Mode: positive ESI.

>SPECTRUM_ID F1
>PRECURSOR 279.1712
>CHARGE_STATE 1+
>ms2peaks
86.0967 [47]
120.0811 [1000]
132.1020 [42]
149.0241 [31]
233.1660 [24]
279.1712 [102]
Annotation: Fragments: 132.1020 C6H14NO2+, 120.0811 C8H10N+, 86.0967 C5H12N+. Tentatively H-Phe-Leu-OH, CC(C)CC(NC(=O)C(N)Cc1ccccc1)C(=O)O or a related isomer (C15H22N2O3, [M+H]+). Confidence 0.55. Retention time: 6.0 min. Collision energy 30.

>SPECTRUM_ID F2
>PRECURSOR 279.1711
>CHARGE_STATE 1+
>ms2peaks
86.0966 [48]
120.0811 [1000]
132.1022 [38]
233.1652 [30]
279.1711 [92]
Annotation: Assigned ions: 120.0811 C8H10N+, 86.0966 C5H12N+. Tentatively H-Phe-Leu-OH, CC(C)CC(NC(=O)C(N)Cc1ccccc1)C(=O)O or a related isomer (C15H22N2O3, [M+H]+). Confidence 0.55. Retention time: 5.9 min. Collision energy 30.

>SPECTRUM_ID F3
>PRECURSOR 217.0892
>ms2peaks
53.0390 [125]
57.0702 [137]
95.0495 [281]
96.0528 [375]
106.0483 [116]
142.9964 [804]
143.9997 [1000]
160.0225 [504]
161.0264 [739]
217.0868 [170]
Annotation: Reads as magnesium adduct ion (MgC4H16N3O4Na+). Confidence 0.55. Retention time: 5.5 min. Collision energy 30.

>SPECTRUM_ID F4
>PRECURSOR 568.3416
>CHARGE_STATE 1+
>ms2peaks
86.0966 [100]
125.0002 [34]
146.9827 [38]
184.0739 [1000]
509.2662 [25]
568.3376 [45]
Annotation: Main product ions: 184.0739 C5H15NO4P+, 86.0966 C5H12N+. Likely the lipid LPC 22:6 (C30H50NO7P, [M+H]+). Confidence 0.84. Retention time: 5.5 min. Collision energy 30.

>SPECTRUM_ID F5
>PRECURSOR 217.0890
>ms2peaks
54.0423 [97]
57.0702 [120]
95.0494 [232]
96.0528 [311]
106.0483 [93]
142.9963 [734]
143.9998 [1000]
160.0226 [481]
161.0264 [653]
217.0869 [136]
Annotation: Reads as magnesium adduct ion (MgC4H16N3O4Na+). Confidence 0.55. Retention time: 5.9 min. Collision energy 30.

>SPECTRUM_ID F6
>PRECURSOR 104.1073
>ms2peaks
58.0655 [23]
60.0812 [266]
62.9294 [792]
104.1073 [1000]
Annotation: Composition C5H14NO+; not identified further. May be an in-source fragment. Retention time: 5.8 min. Collision energy 30.

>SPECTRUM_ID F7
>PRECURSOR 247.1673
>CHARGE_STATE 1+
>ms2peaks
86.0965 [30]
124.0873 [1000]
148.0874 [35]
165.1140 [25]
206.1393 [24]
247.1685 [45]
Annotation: Tentative composition C12H19N6+. Confidence 0.74. Retention time: 5.4 min. Collision energy 30.

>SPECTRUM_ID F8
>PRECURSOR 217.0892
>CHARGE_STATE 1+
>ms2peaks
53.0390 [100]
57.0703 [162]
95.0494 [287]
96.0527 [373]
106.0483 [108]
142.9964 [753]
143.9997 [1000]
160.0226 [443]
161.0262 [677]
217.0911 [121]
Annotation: Reads as magnesium adduct ion (MgC4H16N3O4Na+). Confidence 0.55. Retention time: 5.7 min. Collision energy 30.

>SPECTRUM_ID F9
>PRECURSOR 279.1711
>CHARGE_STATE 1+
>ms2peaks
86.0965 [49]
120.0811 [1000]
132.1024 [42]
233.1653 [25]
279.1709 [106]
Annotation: Peaks explained: 132.1024 C6H14NO2+, 120.0811 C8H10N+, 86.0965 C5H12N+. Tentatively H-Phe-Leu-OH, CC(C)CC(NC(=O)C(N)Cc1ccccc1)C(=O)O or a related isomer (C15H22N2O3, [M+H]+). Confidence 0.55. Retention time: 5.9 min. Collision energy 30.

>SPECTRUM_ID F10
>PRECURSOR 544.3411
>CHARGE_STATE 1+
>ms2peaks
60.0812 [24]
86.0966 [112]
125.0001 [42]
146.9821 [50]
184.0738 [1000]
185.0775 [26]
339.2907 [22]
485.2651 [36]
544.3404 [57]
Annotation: Main product ions: 184.0738 C5H15NO4P+, 125.0001 C2H6O4P+, 86.0966 C5H12N+. A weak lead: LPC 20:4, C28H50NO7P, [M+H]+. Confidence 0.53. Retention time: 5.5 min. Collision energy 30.

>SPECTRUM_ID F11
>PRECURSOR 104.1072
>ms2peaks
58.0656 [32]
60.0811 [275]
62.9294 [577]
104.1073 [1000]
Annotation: Assigned ions: 60.0811 C3H10N+, 58.0656 C3H8N+. Composition C5H14NO+; not identified further. May be an in-source fragment. Retention time: 5.7 min. Collision energy 30.

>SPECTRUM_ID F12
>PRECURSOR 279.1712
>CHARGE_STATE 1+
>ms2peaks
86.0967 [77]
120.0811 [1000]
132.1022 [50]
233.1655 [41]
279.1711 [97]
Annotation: Fragment formulas: 233.1655 C14H21N2O+, 132.1022 C6H14NO2+, 120.0811 C8H10N+, 86.0967 C5H12N+. Tentatively H-Phe-Leu-OH, CC(C)CC(NC(=O)C(N)Cc1ccccc1)C(=O)O or a related isomer (C15H22N2O3, [M+H]+). Likely class: Carboxylic acids and derivatives. Confidence 0.55. Retention time: 5.7 min. Collision energy 30.

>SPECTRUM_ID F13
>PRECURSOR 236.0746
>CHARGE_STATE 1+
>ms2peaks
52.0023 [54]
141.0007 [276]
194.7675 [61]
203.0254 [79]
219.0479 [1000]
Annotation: Neutral losses: NH3 to 219.0479. [M+NH4]+ of C12H10O2S, probably Diphenylsulfone, O=S(=O)(c1ccccc1)c1ccccc1. This scan alone may not settle the call. Confidence 0.89. Retention time: 5.9 min. Collision energy 30.
Possible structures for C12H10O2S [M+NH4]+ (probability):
- Diphenylsulfone, O=S(=O)(c1ccccc1)c1ccccc1: 0.89
- not listed: 0.11

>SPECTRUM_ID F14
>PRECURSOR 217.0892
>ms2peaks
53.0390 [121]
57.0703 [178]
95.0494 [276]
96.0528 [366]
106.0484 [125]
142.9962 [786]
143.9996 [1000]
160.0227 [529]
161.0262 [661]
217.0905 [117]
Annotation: Reads as magnesium adduct ion (MgC4H16N3O4Na+). Confidence 0.55. Retention time: 5.6 min. Collision energy 30.

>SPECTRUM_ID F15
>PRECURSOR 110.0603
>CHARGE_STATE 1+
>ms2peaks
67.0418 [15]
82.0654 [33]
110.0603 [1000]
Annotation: Neutral losses: CO to 82.0654. Ion C6H8NO+, likely [M+H]+ of C6H7NO; structure open. Confidence 0.86. Retention time: 5.7 min. Collision energy 30.
Possible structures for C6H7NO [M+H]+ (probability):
- Cn1cccc1C=O: 0.18
- 3-Hydroxy-2-methylpyridine, Cc1ncccc1O: 0.07
- 6-Methyl-3-hydroxypyridine, Cc1ccc(O)cn1: 0.05
- not listed: 0.70

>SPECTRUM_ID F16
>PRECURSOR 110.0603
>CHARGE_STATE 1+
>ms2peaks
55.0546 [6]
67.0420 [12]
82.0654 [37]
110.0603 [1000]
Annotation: Neutral losses: CO to 82.0654. Main product ions: 82.0654 C5H8N+, 55.0546 C4H7+. Ion C6H8NO+, likely [M+H]+ of C6H7NO; structure open. Confidence 0.82. Retention time: 5.8 min. Collision energy 30.
Possible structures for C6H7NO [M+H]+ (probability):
- Cn1cccc1C=O: 0.46
- 6-Methyl-3-hydroxypyridine, Cc1ccc(O)cn1: 0.06
- 3-Hydroxy-2-methylpyridine, Cc1ncccc1O: 0.03
- not listed: 0.45

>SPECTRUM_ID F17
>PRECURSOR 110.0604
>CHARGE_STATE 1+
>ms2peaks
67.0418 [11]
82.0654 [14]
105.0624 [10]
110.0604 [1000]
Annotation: Neutral losses: CO to 82.0654. [M+H]+ of C6H7NO; best candidate, uncertain: Cn1cccc1C=O. Confidence 0.59. Retention time: 5.9 min. Collision energy 30.
Possible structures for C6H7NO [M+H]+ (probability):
- Cn1cccc1C=O: 0.59
- 2-(3H-pyrrol-4-yl)acetaldehyde, O=CCC1=CN=CC1: 0.04
- not listed: 0.37

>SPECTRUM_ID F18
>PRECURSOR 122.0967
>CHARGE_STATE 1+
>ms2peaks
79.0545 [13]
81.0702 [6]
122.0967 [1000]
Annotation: Composition C8H12N+; not identified further. This scan alone may not settle the call. Confidence 0.98. Retention time: 5.6 min. Collision energy 30.

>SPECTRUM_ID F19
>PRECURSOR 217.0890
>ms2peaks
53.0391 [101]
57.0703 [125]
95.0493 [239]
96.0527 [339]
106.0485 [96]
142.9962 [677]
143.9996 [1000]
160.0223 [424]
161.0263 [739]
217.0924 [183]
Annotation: Reads as magnesium adduct ion (MgC4H16N3O4Na+). Confidence 0.55. Retention time: 5.9 min. Collision energy 30.

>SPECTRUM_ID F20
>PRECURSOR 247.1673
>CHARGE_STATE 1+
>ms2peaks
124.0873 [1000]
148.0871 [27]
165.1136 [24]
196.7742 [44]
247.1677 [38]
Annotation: Tentative composition C12H19N6+. Confidence 0.70. Retention time: 6.0 min. Collision energy 30.

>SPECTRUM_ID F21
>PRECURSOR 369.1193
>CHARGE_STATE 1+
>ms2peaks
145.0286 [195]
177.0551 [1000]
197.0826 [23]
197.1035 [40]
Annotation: Fragment formulas: 177.0551 C10H9O3+, 145.0286 C9H5O2+. [M+H]+ of C17H20O9; probably 3-O-Feruloylquinic acid, COc1cc(C=CC(=O)OC2CC(O)(C(=O)O)CC(O)C2O)ccc1O or a near isomer. Confidence 0.75. Retention time: 6.0 min. Collision energy 30.
Possible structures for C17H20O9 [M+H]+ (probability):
- 3-O-Feruloylquinic acid, COc1cc(C=CC(=O)OC2CC(O)(C(=O)O)CC(O)C2O)ccc1O: 0.21
- not listed: 0.79

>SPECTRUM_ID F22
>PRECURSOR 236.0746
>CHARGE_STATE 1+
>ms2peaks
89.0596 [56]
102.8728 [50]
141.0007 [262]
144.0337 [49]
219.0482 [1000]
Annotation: Neutral losses: NH3 to 219.0482. Fragments: 219.0482 C12H11O2S+, 141.0007 C6H5O2S+. Tentative composition C12H14NO2S+. Confidence 0.88. Retention time: 5.7 min. Collision energy 30.

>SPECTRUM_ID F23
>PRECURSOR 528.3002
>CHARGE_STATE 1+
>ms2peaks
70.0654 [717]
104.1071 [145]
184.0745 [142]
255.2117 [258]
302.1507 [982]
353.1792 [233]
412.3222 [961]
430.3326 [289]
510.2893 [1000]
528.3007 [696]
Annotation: Neutral losses: H2O to 510.2893. Assigned ions: 510.2893 C27H44NO6S+, 430.3326 C27H44NO3+, 255.2117 C19H27+, 70.0654 C4H8N+. Ion C27H46NO7S+, likely [M+H]+ of C27H45NO7S; structure open. Confidence 0.87. Retention time: 5.8 min. Collision energy 30.

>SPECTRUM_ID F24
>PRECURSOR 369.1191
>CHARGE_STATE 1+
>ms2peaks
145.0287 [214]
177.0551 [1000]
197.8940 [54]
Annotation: Fragment formulas: 177.0551 C10H9O3+, 145.0287 C9H5O2+. [M+H]+ of C17H20O9; probably 3-O-Feruloylquinic acid, COc1cc(C=CC(=O)OC2CC(O)(C(=O)O)CC(O)C2O)ccc1O or a near isomer. Confidence 0.82. Retention time: 5.9 min. Collision energy 30.
Possible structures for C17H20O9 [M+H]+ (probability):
- 3-O-Feruloylquinic acid, COc1cc(C=CC(=O)OC2CC(O)(C(=O)O)CC(O)C2O)ccc1O: 0.21
- not listed: 0.79

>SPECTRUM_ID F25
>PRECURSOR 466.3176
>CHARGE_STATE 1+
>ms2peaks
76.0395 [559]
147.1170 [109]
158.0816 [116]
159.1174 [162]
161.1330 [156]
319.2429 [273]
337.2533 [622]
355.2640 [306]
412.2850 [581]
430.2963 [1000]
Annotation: Neutral losses: 2 H2O to 430.2963, 3 H2O to 412.2850. Assigned ions: 430.2963 C26H40NO4+, 412.2850 C26H38NO3+, 355.2640 C24H35O2+, 337.2533 C24H33O+, 319.2429 C24H31+, 76.0395 C2H6NO2+. [M+H]+ of C26H43NO6; best candidate, uncertain: glycohyocholic acid, CC(CCC(=O)NCC(=O)O)C1CCC2C3C(O)C(O)C4CC(O)CCC4(C)C3CCC12C. Likely class: Steroids and steroid derivatives. Confidence 0.69. Retention time: 6.0 min. Collision energy 30.
Possible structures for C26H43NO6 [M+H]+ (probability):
- glycohyocholic acid, CC(CCC(=O)NCC(=O)O)C1CCC2C3C(O)C(O)C4CC(O)CCC4(C)C3CCC12C: 0.69
- not listed: 0.31

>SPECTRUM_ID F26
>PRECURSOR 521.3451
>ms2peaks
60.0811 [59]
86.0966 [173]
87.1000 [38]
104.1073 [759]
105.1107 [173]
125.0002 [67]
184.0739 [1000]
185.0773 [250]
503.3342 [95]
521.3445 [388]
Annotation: Likely the lipid LPC 18:2 (C26H50NO7P, [M+H]+). The selected precursor is its M+1 isotope peak. Confidence 0.83. Retention time: 5.6 min. Collision energy 30.

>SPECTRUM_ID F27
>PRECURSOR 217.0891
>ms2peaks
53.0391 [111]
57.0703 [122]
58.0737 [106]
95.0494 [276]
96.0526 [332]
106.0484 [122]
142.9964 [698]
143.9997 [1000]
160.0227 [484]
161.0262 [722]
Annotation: Reads as magnesium adduct ion (MgC4H16N3O4Na+). Confidence 0.55. Retention time: 6.0 min. Collision energy 30.

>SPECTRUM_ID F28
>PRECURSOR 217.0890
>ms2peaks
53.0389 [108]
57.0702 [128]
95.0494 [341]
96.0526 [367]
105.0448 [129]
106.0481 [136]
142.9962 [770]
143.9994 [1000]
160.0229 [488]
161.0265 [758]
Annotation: Reads as magnesium adduct ion (MgC4H16N3O4Na+). Confidence 0.55. Retention time: 5.8 min. Collision energy 30.

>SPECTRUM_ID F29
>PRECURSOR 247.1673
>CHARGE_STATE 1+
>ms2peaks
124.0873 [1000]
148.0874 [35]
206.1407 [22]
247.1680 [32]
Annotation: Tentative composition C12H19N6+. Confidence 0.74. Retention time: 5.9 min. Collision energy 30.

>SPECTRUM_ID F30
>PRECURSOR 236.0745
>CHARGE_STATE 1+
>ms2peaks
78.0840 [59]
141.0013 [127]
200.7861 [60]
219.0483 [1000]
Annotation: Neutral losses: NH3 to 219.0483. Peaks explained: 219.0483 C12H11O2S+, 141.0013 C6H5O2S+. Tentative composition C12H14NO2S+. Confidence 0.72. Retention time: 5.5 min. Collision energy 30.

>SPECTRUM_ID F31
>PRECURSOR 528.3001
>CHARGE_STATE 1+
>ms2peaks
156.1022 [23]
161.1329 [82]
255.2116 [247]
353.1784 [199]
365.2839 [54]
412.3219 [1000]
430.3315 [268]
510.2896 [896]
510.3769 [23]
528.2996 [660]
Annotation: Neutral losses: H2O to 510.2896. Ion C27H46NO7S+, likely [M+H]+ of C27H45NO7S; structure open. Confidence 0.97. Retention time: 5.5 min. Collision energy 30.

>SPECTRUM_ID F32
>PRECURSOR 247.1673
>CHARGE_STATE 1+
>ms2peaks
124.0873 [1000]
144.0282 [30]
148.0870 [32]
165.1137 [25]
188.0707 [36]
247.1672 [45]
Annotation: Tentative composition C12H19N6+. Confidence 0.74. Retention time: 5.8 min. Collision energy 30.

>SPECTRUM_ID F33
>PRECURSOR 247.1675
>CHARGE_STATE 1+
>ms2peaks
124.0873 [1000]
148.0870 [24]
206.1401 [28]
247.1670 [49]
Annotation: Composition C12H19N6+; not identified further. This scan alone may not settle the call. Confidence 0.97. Retention time: 5.9 min. Collision energy 30.

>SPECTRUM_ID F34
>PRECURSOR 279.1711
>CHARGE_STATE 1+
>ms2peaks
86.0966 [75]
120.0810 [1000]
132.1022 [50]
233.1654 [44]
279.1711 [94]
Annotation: Peaks explained: 233.1654 C14H21N2O+, 132.1022 C6H14NO2+, 120.0810 C8H10N+, 86.0966 C5H12N+. Tentatively H-Phe-Leu-OH, CC(C)CC(NC(=O)C(N)Cc1ccccc1)C(=O)O or a related isomer (C15H22N2O3, [M+H]+). Confidence 0.55. Retention time: 5.7 min. Collision energy 30.

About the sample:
Organism: Homo sapiens
Acquired on: Thermo Q Exactive Plus Orbitrap
Method: HILIC, positive mode
Material: jejunum lumen supernatant
Time: time point 4
Sample metadata: factor: Time point 4
Dataset: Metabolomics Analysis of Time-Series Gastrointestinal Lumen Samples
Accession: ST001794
